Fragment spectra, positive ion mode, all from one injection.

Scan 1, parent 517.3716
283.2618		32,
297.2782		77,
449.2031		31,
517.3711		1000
Best ion formula, uncertain: C26H54NaO8+. Another ion of the same compound would help confirm this. tR 7.2 min.
Peak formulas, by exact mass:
297.2782 C19H37O2+
517.3711 C26H54NaO8+ (precursor)

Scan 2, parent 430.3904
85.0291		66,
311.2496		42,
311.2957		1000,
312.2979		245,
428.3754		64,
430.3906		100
Best ion formula, uncertain: C25H52NO4+. tR 7.4 min.
Candidates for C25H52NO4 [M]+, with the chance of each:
0.21 bis(2-hydroxyethyl)-methyl-(2-octadecanoyloxyethyl)azanium, CCCCCCCCCCCCCCCCCC(=O)OCC[N+](C)(CCO)CCO
0.79 not listed
Peak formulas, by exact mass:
85.0291 C4H5O2+
311.2957 C20H39O2+
430.3906 C25H52NO4+ (precursor)

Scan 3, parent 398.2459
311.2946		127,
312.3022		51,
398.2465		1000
Composition C26H33NNaO+; not identified further. Another ion of the same compound would help confirm this. tR 7.5 min.

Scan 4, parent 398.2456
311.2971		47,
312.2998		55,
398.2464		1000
Composition C26H33NNaO+; not identified further. Another ion of the same compound would help confirm this. tR 7.5 min.

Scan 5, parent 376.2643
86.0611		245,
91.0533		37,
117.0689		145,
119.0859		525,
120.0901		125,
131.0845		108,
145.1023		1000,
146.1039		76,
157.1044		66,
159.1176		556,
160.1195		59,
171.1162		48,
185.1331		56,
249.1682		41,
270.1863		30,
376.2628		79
Best ion formula, uncertain: C26H34NO+. tR 7.5 min.
Peak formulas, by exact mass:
86.0611 C4H8NO+
119.0859 C9H11+
145.1023 C11H13+
159.1176 C12H15+
185.1331 C14H17+
376.2628 C26H34NO+ (precursor)

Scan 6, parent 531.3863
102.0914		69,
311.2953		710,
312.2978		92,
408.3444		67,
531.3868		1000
Best ion formula, uncertain: C27H56NaO8+. Likely class: Organooxygen compounds. Another ion of the same compound would help confirm this. tR 7.6 min.
Peak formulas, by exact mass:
311.2953 C20H39O2+
531.3868 C27H56NaO8+ (precursor)

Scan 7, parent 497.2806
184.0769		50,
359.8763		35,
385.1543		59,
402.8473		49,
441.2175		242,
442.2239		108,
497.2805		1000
[M+H]+ of C24H40N4O5S; best candidate, uncertain: Cc1c(C)c(S(=O)(=O)NC(N)=NCCCC(N)C(=O)OC(C)(C)C)c(C)c2c1OC(C)(C)CC2. This scan alone may not settle the call. tR 7.8 min.
Candidates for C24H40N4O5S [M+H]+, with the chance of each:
0.53 Cc1c(C)c(S(=O)(=O)NC(N)=NCCCC(N)C(=O)OC(C)(C)C)c(C)c2c1OC(C)(C)CC2
0.47 not listed
Peak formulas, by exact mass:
184.0769 C12H10NO+
385.1543 C16H25N4O5S+
441.2175 C20H33N4O5S+ (loss of C4H8)
442.2239 C20H34N4O5S+•
497.2805 C24H41N4O5S+ (precursor)

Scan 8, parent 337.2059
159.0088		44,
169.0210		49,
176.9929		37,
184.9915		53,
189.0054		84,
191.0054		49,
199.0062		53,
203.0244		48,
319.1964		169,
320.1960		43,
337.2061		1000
Best ion formula, uncertain: C19H30ClN2O+. This scan alone may not settle the call. tR 8.0 min.

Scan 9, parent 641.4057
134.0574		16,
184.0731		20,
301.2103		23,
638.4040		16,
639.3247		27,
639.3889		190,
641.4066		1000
Best ion formula, uncertain: C36H58NaO8+. This scan alone may not settle the call. tR 8.4 min.

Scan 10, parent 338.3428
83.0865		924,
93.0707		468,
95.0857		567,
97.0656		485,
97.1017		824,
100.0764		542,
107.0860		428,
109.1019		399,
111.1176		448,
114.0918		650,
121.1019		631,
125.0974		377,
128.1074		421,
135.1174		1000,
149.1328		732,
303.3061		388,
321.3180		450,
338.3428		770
C22H44NO+; most likely C22H43NO as [M+H]+. No structure assigned. Likely class: Fatty Acyls. tR 9.1 min.
Peak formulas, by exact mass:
83.0865 C6H11+
93.0707 C7H9+
95.0857 C7H11+
97.0656 C6H9O+
97.1017 C7H13+
100.0764 C5H10NO+
107.0860 C8H11+
109.1019 C8H13+
111.1176 C8H15+
114.0918 C6H12NO+
121.1019 C9H13+
125.0974 C8H13O+
128.1074 C7H14NO+
135.1174 C10H15+
149.1328 C11H17+
303.3061 C22H39+ (loss of H2O + NH3)
321.3180 C22H41O+ (loss of NH3)
338.3428 C22H44NO+ (precursor)

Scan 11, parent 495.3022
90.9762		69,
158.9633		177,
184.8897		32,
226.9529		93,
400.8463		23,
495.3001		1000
Composition C29H45NaO3P+; not identified further. Another ion of the same compound would help confirm this. tR 9.2 min.

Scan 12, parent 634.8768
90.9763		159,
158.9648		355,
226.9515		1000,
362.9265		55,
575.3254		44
Reads as inorganic or metal-containing ion. tR 9.4 min.

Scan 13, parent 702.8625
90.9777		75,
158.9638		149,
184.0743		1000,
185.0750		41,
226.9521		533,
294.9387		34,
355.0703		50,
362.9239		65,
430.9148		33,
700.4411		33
Reads as salt cluster ion (C7H14O21P2Na9+). This scan alone may not settle the call. tR 9.5 min.

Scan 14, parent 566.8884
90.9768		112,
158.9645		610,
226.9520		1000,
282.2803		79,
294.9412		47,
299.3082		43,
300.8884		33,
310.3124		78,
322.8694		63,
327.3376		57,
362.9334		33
Reads as inorganic or metal-containing ion. tR 9.6 min.

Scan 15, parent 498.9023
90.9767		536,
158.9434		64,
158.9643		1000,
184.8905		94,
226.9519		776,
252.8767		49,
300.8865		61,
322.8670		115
Reads as salt cluster ion (C7H3O10F6Na6+). tR 9.6 min.

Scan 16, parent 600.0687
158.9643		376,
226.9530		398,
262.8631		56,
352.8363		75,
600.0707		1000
Reads as inorganic or metal-containing ion. tR 9.9 min.

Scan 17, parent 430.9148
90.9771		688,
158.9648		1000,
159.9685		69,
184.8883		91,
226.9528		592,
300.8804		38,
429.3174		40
Reads as salt cluster ion (C6H6O12Na7+). tR 9.9 min.

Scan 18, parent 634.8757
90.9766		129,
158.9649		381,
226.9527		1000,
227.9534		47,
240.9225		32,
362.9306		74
Reads as inorganic or metal-containing ion. tR 10.0 min.

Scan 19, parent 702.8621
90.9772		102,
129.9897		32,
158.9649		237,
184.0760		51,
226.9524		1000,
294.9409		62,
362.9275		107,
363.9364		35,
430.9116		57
Reads as salt cluster ion (C7H14O21P2Na9+). This scan alone may not settle the call. tR 10.0 min.

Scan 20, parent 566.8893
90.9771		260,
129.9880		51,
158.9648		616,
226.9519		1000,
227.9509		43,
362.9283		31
Reads as inorganic or metal-containing ion. tR 10.1 min.

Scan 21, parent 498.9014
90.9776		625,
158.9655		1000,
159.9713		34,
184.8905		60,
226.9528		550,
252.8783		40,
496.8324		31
Reads as salt cluster ion (C7H3O10F6Na6+). tR 10.2 min.

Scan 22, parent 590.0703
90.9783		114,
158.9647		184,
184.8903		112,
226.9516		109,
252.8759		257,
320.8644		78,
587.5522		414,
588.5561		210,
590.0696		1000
Reads as inorganic or metal-containing ion. tR 10.2 min.

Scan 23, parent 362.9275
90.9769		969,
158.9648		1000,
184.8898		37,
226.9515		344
Reads as salt cluster ion (C5H5O10Na6+). tR 10.4 min.

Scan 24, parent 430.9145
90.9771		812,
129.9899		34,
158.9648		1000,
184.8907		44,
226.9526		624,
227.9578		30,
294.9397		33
Reads as salt cluster ion (C6H6O12Na7+). tR 10.4 min.

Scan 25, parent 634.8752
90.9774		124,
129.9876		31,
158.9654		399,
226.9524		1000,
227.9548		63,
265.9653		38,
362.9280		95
Reads as inorganic or metal-containing ion. tR 10.5 min.

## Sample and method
Organism or sample type: Mus musculus
Mass spectrometer: impact
Preparation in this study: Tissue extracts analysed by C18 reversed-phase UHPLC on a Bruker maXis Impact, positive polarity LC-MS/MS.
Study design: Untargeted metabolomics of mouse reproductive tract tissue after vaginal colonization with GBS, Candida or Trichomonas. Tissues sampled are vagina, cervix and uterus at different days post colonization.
Material: cervix
Method: C18 RP-UHPLC positive maXis Impact
Treatment: GBS colonization
Repository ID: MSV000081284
